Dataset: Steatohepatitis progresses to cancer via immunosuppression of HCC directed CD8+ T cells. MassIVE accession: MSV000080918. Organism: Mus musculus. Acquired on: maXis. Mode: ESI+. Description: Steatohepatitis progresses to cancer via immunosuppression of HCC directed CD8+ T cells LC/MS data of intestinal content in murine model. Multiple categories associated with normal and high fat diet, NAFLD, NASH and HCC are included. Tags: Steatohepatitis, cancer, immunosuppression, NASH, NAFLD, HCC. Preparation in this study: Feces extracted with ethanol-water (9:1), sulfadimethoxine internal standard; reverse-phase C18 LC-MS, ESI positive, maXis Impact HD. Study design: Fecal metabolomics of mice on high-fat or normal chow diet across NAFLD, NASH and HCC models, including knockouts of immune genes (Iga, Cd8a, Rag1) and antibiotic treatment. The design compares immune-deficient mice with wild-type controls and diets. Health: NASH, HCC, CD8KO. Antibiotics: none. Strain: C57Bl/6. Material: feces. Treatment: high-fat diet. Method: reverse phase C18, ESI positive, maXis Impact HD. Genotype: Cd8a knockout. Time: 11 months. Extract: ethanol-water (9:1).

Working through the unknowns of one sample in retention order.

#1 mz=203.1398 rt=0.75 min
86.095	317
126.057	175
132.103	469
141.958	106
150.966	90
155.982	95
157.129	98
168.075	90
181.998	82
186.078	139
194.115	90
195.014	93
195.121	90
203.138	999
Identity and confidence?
C9H19N2O3+; most likely C9H18N2O3 as [M+H]+. No structure assigned.

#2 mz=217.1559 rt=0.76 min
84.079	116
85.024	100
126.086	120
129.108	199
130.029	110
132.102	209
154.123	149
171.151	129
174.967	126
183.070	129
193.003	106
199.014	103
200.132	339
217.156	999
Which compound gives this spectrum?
Tentative composition C10H21N2O3+. This scan alone may not settle the call.

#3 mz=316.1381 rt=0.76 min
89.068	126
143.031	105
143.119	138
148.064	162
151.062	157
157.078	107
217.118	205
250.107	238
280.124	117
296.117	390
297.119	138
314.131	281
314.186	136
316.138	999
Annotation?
Tentative composition C12H23NNaO7+. Another ion of the same compound would help confirm this.

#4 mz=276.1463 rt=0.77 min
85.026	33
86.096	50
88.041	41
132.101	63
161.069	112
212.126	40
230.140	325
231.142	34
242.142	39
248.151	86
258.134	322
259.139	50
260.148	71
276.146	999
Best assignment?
Tentative composition C12H22NO6+. This scan alone may not settle the call. Confidence 0.74.
Annotated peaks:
  276.146 = C12H22NO6+ (precursor)
  258.134 = C12H20NO5+
  248.151 = C11H22NO5+
  230.140 = C11H20NO4+
  86.096 = C5H12N+

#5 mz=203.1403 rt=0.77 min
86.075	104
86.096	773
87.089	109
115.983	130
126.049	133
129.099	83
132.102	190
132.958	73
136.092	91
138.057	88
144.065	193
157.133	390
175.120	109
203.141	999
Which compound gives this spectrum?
C9H19N2O3+; most likely C9H18N2O3 as [M+H]+. No structure assigned. Class: Carboxylic acids and derivatives. Confidence 0.84.
Annotated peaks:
  203.141 = C9H19N2O3+ (precursor)
  157.133 = C8H17N2O+
  144.065 = C6H10NO3+
  132.102 = C6H14NO2+
  86.096 = C5H12N+
Chance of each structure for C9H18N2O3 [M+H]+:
  Ala-Ile, CCC(C)C(NC(=O)C(C)N)C(=O)O: 0.14
  Ala-Leu, CC(C)CC(NC(=O)C(C)N)C(=O)O: 0.03
  none of these: 0.83

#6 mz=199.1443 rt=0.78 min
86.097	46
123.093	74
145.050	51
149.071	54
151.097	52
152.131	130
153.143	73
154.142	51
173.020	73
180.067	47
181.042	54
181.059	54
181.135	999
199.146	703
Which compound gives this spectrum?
C10H19N2O2+; most likely C10H18N2O2 as [M+H]+. No structure assigned. Confidence 0.81.
Annotated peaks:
  199.146 = C10H19N2O2+ (precursor)
  181.135 = C10H17N2O+
  123.093 = C7H11N2+
  86.097 = C5H12N+

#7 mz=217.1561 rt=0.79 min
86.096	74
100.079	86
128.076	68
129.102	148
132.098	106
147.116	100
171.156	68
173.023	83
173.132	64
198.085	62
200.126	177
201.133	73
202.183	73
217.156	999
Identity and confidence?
Tentative composition C10H21N2O3+. This scan alone may not settle the call.

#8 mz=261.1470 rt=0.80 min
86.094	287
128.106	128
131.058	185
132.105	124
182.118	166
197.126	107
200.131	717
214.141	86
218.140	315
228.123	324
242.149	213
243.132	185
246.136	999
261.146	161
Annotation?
Tentative composition C11H21N2O5+. This scan alone may not settle the call.

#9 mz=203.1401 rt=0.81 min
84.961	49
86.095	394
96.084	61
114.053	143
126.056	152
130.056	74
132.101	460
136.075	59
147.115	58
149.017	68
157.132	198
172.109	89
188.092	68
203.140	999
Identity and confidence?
C9H19N2O3+; most likely C9H18N2O3 as [M+H]+. No structure assigned.

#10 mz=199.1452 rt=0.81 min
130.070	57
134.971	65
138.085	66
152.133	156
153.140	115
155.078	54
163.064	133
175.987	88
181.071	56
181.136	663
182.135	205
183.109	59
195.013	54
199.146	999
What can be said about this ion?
Tentative composition C10H19N2O2+.

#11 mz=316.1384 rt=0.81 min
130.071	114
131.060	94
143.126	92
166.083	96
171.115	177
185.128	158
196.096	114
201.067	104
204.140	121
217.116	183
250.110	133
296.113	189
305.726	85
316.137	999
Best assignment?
Tentative composition C12H23NNaO7+. Another ion of the same compound would help confirm this.

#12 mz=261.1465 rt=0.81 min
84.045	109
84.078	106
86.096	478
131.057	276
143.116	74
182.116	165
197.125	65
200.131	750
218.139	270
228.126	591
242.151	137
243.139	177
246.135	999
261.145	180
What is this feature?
Tentative composition C11H21N2O5+. This scan alone may not settle the call.

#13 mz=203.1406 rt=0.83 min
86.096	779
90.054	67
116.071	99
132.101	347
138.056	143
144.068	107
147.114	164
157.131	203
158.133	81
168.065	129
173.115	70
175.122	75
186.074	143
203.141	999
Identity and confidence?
C9H19N2O3+; most likely C9H18N2O3 as [M+H]+. No structure assigned. Class: Carboxylic acids and derivatives. Confidence 0.80.
Annotated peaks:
  203.141 = C9H19N2O3+ (precursor)
  147.114 = C6H15N2O2+
  132.101 = C6H14NO2+
  116.071 = C5H10NO2+
  90.054 = C3H8NO2+
  86.096 = C5H12N+
Chance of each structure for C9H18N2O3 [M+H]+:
  Ala-Ile, CCC(C)C(NC(=O)C(C)N)C(=O)O: 0.13
  Ala-Leu, CC(C)CC(NC(=O)C(C)N)C(=O)O: 0.09
  Leu-ala, CC(C)CC(N)C(=O)NC(C)C(=O)O: 0.03
  none of these: 0.75

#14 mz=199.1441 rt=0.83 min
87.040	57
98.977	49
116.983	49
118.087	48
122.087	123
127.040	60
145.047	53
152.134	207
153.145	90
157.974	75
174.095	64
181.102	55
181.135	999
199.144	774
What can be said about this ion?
C10H19N2O2+; most likely C10H18N2O2 as [M+H]+. No structure assigned. Confidence 0.80.
Annotated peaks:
  199.144 = C10H19N2O2+ (precursor)
  181.135 = C10H17N2O+
  118.087 = C5H12NO2+

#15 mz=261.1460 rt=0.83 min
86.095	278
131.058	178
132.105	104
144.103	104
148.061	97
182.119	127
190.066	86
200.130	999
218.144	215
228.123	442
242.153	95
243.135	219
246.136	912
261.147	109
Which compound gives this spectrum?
C11H21N2O5+; most likely C11H20N2O5 as [M+H]+. No structure assigned.

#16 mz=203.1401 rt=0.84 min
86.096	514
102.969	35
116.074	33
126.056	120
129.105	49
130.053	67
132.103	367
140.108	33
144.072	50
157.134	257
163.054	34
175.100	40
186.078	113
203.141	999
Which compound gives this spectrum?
C9H19N2O3+; most likely C9H18N2O3 as [M+H]+. No structure assigned. Class: Carboxylic acids and derivatives. Confidence 0.83.
Annotated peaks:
  203.141 = C9H19N2O3+ (precursor)
  157.134 = C8H17N2O+
  140.108 = C8H14NO+
  132.103 = C6H14NO2+
  126.056 = C6H8NO2+
  86.096 = C5H12N+
Chance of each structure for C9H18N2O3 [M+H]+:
  Ala-Ile, CCC(C)C(NC(=O)C(C)N)C(=O)O: 0.14
  Ala-Leu, CC(C)CC(NC(=O)C(C)N)C(=O)O: 0.12
  none of these: 0.74

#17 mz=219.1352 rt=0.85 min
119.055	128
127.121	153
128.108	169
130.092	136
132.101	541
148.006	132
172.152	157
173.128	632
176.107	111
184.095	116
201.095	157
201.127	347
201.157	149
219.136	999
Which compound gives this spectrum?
C9H19N2O4+; most likely C9H18N2O4 as [M+H]+. No structure assigned.

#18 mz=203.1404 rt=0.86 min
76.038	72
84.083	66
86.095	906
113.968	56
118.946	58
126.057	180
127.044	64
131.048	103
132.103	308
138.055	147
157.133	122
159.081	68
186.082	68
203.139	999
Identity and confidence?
C9H19N2O3+; most likely C9H18N2O3 as [M+H]+. No structure assigned.

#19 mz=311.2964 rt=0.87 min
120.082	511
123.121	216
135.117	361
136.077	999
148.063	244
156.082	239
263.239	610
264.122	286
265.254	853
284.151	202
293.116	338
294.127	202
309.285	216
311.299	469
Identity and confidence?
Neutral losses: C2H6O to 265.254. No formula scored well. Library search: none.

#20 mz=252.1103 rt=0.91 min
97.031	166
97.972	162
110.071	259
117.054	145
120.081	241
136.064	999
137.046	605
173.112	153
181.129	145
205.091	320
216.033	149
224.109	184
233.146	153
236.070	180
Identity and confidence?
Ion formula C10H14N5O3+; adduct and structure open. This scan alone may not settle the call.

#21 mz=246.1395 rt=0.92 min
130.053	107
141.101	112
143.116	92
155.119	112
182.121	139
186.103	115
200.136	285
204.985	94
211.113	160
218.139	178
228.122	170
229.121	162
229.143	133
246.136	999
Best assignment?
Small ions: 155.119 C8H15N2O+. No formula scored well. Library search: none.

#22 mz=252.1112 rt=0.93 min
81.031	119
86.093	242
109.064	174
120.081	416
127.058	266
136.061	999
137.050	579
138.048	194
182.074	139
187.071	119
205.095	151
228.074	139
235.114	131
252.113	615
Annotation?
Small ions: 120.081 C8H10N+. Often a marker: 120.081 (phenylalanine immonium); isomers are possible. No formula scored well. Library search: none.

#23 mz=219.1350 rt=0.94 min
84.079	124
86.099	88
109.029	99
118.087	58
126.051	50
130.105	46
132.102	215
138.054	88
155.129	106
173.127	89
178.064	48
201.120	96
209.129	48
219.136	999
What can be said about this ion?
C9H19N2O4+; most likely C9H18N2O4 as [M+H]+. No structure assigned.

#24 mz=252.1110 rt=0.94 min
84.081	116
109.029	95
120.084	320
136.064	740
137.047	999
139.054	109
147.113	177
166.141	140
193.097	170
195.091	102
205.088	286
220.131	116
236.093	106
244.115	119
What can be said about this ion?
C10H14N5O3+; most likely C10H13N5O3 as [M+H]+. No structure assigned. This scan alone may not settle the call. Confidence 0.86.
Annotated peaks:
  236.093 = C10H12N4O3+•
  137.047 = C5H5N4O+
  136.064 = C7H8N2O+•
  109.029 = C6H5O2+
  84.081 = C5H10N+
Chance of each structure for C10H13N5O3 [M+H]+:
  cordycepin, Nc1ncnc2c1ncn2C1OC(CO)CC1O: 0.08
  Oxetanocin A, Nc1ncnc2c1ncn2C1OC(CO)C1CO: 0.05
  5'-deoxyadenosine, CC1OC(n2cnc3c(N)ncnc32)C(O)C1O: 0.05
  [(2R,6R)-6-(6-aminopurin-9-yl)-1,4-dioxan-2-yl]methanol, Nc1ncnc2c1ncn2C1COCC(CO)O1: 0.03
  none of these: 0.79

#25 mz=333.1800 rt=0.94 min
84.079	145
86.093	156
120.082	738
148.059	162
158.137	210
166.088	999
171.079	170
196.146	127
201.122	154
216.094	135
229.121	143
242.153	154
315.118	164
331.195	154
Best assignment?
Tentative composition C18H25N2O4+. This scan alone may not settle the call. Confidence 0.55.
Annotated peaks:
  242.153 = C16H20NO+
  229.121 = C15H17O2+
  216.094 = C17H12+•
  166.088 = C9H12NO2+
  120.082 = C8H10N+

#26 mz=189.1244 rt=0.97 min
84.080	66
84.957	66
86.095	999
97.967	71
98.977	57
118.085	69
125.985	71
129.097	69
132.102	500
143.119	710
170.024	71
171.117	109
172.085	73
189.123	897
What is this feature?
C8H17N2O3+; most likely C8H16N2O3 as [M+H]+. No structure assigned. Class: Carboxylic acids and derivatives. This scan alone may not settle the call. Confidence 0.89.
Annotated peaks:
  189.123 = C8H17N2O3+ (precursor)
  143.119 = C7H15N2O+
  132.102 = C6H14NO2+
  86.095 = C5H12N+

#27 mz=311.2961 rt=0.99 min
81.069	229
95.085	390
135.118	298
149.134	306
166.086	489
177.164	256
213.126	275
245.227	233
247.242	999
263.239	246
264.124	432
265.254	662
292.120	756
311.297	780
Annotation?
Neutral losses: C2H6O to 265.254. No formula scored well. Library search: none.

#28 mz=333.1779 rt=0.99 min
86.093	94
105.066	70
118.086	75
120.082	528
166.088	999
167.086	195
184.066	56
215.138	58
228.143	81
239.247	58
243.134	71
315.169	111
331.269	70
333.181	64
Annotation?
Neutral losses: H2O to 315.169. Small ions: 120.082 C8H10N+, 118.086 C5H12NO2+. Often a marker: 120.082 (phenylalanine immonium); isomers are possible. No formula scored well. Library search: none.

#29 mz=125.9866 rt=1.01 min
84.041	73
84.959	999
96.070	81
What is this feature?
Tentative composition C3H6Cl2N+. This scan alone may not settle the call.
